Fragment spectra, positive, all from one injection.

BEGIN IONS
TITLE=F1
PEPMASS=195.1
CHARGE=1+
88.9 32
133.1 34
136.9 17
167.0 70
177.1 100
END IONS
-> Best ion formula, uncertain: C8H11N4O2+. The call may need more than this one scan. Retention time: 560 s. Energy setting: 35.

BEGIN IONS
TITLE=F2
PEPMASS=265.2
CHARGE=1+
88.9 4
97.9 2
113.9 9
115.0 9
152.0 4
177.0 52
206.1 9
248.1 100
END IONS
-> Best ion formula, uncertain: C14H21N2O3+. The call may need more than this one scan. Retention time: 579 s. Energy setting: 35.

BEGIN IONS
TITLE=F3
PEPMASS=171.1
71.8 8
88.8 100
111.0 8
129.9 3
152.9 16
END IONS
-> Best ion formula, uncertain: C9H19N2O+. The call may need more than this one scan. Retention time: 546 s. Energy setting: 35.

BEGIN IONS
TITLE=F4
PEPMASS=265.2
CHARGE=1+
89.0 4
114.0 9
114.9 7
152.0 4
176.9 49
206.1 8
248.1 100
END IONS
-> Best ion formula, uncertain: C14H21N2O3+. The call may need more than this one scan. Retention time: 571 s. Energy setting: 35.

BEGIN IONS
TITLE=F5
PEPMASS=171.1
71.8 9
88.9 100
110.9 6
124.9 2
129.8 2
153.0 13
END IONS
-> Best ion formula, uncertain: C9H19N2O+. The call may need more than this one scan. Retention time: 562 s. Energy setting: 35.

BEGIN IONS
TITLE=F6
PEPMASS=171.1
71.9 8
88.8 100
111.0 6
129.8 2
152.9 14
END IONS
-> Best ion formula, uncertain: C9H19N2O+. The call may need more than this one scan. Retention time: 556 s. Energy setting: 35.

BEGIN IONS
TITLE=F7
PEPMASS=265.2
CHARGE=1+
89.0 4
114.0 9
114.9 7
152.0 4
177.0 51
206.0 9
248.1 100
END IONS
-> Best ion formula, uncertain: C14H21N2O3+. The call may need more than this one scan. Retention time: 569 s. Energy setting: 35.

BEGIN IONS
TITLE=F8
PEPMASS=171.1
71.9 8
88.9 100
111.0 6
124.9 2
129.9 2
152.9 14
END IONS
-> Best ion formula, uncertain: C9H19N2O+. The call may need more than this one scan. Retention time: 574 s. Energy setting: 35.

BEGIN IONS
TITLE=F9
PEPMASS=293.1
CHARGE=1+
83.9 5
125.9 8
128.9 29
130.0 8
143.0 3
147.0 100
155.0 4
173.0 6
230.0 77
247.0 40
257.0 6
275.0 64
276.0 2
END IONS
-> Best ion formula, uncertain: C15H21N2O4+. The call may need more than this one scan. Retention time: 542 s. Energy setting: 35.

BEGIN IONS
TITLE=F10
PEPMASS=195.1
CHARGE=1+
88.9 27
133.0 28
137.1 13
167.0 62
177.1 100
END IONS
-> Best ion formula, uncertain: C8H11N4O2+. The call may need more than this one scan. Retention time: 551 s. Energy setting: 35.

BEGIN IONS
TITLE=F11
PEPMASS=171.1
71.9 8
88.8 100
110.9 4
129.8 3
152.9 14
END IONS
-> Best ion formula, uncertain: C9H19N2O+. The call may need more than this one scan. Retention time: 558 s. Energy setting: 35.

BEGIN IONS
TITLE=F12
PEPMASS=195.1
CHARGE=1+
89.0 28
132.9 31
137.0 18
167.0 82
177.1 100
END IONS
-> Best ion formula, uncertain: C8H11N4O2+. The call may need more than this one scan. Retention time: 557 s. Energy setting: 35.

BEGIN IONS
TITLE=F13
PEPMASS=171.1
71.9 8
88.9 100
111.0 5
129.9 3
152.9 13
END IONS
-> Best ion formula, uncertain: C9H19N2O+. The call may need more than this one scan. Retention time: 569 s. Energy setting: 35.

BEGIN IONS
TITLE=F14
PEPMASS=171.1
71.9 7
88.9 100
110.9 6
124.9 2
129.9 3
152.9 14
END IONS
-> Best ion formula, uncertain: C9H19N2O+. The call may need more than this one scan. Retention time: 586 s. Energy setting: 35.

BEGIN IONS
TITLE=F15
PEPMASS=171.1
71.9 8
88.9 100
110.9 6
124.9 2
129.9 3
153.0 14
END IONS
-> Best ion formula, uncertain: C9H19N2O+. The call may need more than this one scan. Retention time: 551 s. Energy setting: 35.

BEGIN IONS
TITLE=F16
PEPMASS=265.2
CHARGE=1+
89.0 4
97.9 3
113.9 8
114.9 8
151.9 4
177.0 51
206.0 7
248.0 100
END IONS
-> Best ion formula, uncertain: C14H21N2O3+. The call may need more than this one scan. Retention time: 577 s. Energy setting: 35.

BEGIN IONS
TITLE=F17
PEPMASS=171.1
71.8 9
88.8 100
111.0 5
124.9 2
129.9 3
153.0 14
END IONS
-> Best ion formula, uncertain: C9H19N2O+. The call may need more than this one scan. Retention time: 554 s. Energy setting: 35.

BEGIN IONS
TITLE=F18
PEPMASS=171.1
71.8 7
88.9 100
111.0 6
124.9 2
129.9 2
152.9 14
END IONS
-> Best ion formula, uncertain: C9H19N2O+. The call may need more than this one scan. Retention time: 544 s. Energy setting: 35.

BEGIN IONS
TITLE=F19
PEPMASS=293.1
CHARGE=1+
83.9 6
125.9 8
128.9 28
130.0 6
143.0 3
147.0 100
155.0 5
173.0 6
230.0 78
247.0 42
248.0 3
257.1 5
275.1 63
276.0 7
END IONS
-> Best ion formula, uncertain: C15H21N2O4+. The call may need more than this one scan. Retention time: 545 s. Energy setting: 35.

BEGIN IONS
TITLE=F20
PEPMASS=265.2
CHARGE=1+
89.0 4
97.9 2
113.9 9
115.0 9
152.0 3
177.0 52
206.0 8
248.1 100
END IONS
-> Best ion formula, uncertain: C14H21N2O3+. The call may need more than this one scan. Retention time: 567 s. Energy setting: 35.

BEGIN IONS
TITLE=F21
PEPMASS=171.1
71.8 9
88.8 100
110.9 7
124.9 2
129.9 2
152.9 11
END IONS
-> Best ion formula, uncertain: C9H19N2O+. The call may need more than this one scan. Retention time: 584 s. Energy setting: 35.

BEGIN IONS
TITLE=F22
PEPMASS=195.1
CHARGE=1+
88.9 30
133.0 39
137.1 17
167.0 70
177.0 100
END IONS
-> Best ion formula, uncertain: C8H11N4O2+. The call may need more than this one scan. Retention time: 559 s. Energy setting: 35.

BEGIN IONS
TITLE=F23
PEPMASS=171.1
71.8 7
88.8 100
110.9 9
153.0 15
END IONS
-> Best ion formula, uncertain: C9H19N2O+. The call may need more than this one scan. Retention time: 564 s. Energy setting: 35.

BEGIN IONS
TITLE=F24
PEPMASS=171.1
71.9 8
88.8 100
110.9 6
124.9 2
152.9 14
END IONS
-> Best ion formula, uncertain: C9H19N2O+. The call may need more than this one scan. Retention time: 549 s. Energy setting: 35.

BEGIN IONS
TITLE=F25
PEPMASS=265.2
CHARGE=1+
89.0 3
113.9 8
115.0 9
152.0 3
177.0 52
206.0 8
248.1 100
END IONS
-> Best ion formula, uncertain: C14H21N2O3+. The call may need more than this one scan. Retention time: 572 s. Energy setting: 35.

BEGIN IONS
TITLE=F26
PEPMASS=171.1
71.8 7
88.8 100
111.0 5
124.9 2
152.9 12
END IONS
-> Best ion formula, uncertain: C9H19N2O+. The call may need more than this one scan. Retention time: 561 s. Energy setting: 35.

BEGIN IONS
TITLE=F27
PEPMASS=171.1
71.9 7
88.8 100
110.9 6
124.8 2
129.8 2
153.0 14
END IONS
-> Best ion formula, uncertain: C9H19N2O+. The call may need more than this one scan. Retention time: 548 s. Energy setting: 35.

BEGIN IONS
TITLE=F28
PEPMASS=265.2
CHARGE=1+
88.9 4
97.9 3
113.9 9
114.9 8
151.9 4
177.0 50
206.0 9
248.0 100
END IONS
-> Best ion formula, uncertain: C14H21N2O3+. The call may need more than this one scan. Retention time: 576 s. Energy setting: 35.

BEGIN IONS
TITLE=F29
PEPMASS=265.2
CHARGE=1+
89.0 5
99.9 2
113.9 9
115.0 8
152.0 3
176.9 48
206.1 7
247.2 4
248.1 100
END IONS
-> Best ion formula, uncertain: C14H21N2O3+. The call may need more than this one scan. Retention time: 565 s. Energy setting: 35.

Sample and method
Source given for the study: Solanum lycopersicum
MS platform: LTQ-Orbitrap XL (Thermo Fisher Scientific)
Sample: dev stage: stage 1 fruit; tissue: fruit; isolate: KTP001; organism: Solanum lycopersicum
Data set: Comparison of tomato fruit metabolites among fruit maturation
